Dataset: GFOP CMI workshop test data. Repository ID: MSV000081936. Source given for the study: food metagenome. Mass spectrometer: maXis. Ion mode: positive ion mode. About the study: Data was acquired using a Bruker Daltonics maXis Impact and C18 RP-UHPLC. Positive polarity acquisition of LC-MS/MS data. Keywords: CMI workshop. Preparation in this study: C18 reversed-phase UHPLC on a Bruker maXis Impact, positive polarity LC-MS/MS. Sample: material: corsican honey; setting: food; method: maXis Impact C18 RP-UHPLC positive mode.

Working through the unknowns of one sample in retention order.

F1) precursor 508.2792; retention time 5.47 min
Main peaks (>10%): 161.0601 [C10H9O2+]	162.0627	171.1508 [C9H19N2O+]	330.2153
Other peaks (<10%): 105.0691	133.0668	218.1135	331.2148	348.2324 [C24H30NO+]	505.3333
Interpretation: Tentative composition C29H38N3O5+.

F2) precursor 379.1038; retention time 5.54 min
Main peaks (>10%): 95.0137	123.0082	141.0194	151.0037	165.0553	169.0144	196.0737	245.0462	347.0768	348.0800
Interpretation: Small ions: 141.0194 C6H5O4+, 95.0137 C5H3O2+.

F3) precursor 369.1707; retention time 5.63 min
Main peaks (>10%): 151.0761 [C9H11O2+]	255.1020 [C16H15O3+]	268.1100 [C17H16O3+•]	283.0965	284.1029	298.1203 [C18H18O4+•]	299.1259	305.1196 [C20H17O3+ (loss of C2H8O2)]	311.1285 [C19H19O4+ (loss of C3H6O)]	320.1410 [C21H20O3+•]
Interpretation: Tentatively eudesmin, COc1ccc(C2OCC3C(c4ccc(OC)c(OC)c4)OCC23)cc1OC (C22H26O6, [M+H-H2O]+). Class: Furanoid lignans.
Ranked candidates for C22H26O6 [M+H-H2O]+: eudesmin, COc1ccc(C2OCC3C(c4ccc(OC)c(OC)c4)OCC23)cc1OC 54%; something else 46%

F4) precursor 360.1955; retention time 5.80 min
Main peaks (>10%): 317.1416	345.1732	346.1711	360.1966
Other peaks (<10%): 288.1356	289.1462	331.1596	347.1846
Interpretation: Formula candidates: C24H26NO2+ 0.23.

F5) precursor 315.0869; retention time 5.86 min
Main peaks (>10%): 149.0233 [C8H5O3+]	153.0182 [C7H5O4+]	199.0759 [C13H11O2+]	200.0801	227.0714 [C14H11O3+ (loss of C3H4O3)]	255.0656 [C15H11O4+ from *C1C(=O)c2c(O)cc(O)cc2OC1c1ccccc1]	300.0638 [C16H12O6+•]	315.0882 [C17H15O6+ precursor]
Other peaks (<10%): 273.0774 [C15H13O5+ (loss of C2H2O)]	301.0655
Interpretation: Likely CC(=O)OC1C(=O)c2c(O)cc(O)cc2OC1c1ccccc1 (C17H14O6, [M+H]+).
Ranked candidates for C17H14O6 [M+H]+: CC(=O)OC1C(=O)c2c(O)cc(O)cc2OC1c1ccccc1 83%; something else 17%

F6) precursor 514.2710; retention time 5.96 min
Main peaks (>10%): 133.0644	161.0603 [C10H9O2+]	162.0653	162.0923 [C10H12NO+]	354.2163
Other peaks (<10%): 175.1248	233.1658 [C14H21N2O+]	336.2073 [C21H26N3O+]	337.2072	355.2214
Interpretation: Tentative composition C31H36N3O4+.

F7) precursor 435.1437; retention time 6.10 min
Main peaks (>10%): 179.0343 [C9H7O4+]	180.0365	197.0450 [C9H9O5+]	283.0972 [C17H15O4+]	331.0799
Other peaks (<10%): 123.0446	149.0224	209.0445 [C10H9O5+]	241.0885	284.1052
Interpretation: C25H23O7+; most likely C25H22O7 as [M+H]+. No structure assigned.
Ranked candidates for C25H22O7 [M+H]+: COc1cc(O)c(C(=O)C=Cc2ccccc2)c2c1CC(O)C(c1cc(O)cc(O)c1)O2 45%; something else 55%

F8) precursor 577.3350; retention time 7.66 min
Main peaks (>10%): 383.2410 [C19H36NaO6+]	405.2262 [C21H34NaO6+]	577.3348 [C30H50NaO9+ precursor]
Other peaks (<10%): 109.1036	155.1086	195.1001 [C9H16NaO3+]	406.2285
Interpretation: Tentative composition C30H50NaO9+.

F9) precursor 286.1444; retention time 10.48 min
Main peaks (>10%): 115.0552 [C9H7+]	135.0447 [C8H7O2+]	143.0489 [C10H7O+]	171.0451 [C11H7O2+]	201.0551 [C12H9O3+ (loss of C5H11N)]	228.8941	286.1432 [C17H20NO3+ precursor]
Other peaks (<10%): 173.0605 [C11H9O2+]	202.0604	210.8851
Interpretation: Composition C17H20NO3+; not identified further. A better scan would help confirm this.

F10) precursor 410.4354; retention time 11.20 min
Main peaks (>10%): 340.3585 [C22H46NO+ (loss of C5H10)]	410.4373 [C27H56NO+ precursor]
Other peaks (<10%): 341.3655
Interpretation: C27H56NO+; most likely C27H55NO as [M+H]+. No structure assigned.
Ranked candidates for C27H55NO [M+H]+: N-[(2R)-2-methylbutyl]docosanamide, CCCCCCCCCCCCCCCCCCCCCC(=O)NCC(C)CC 14%; N-pentyldocosanamide, CCCCCCCCCCCCCCCCCCCCCC(=O)NCCCCC 8%; CCCCCCCCCCCCCCCCCCCCCC(=O)NCCC(C)C (in silico) 4%; something else 74%
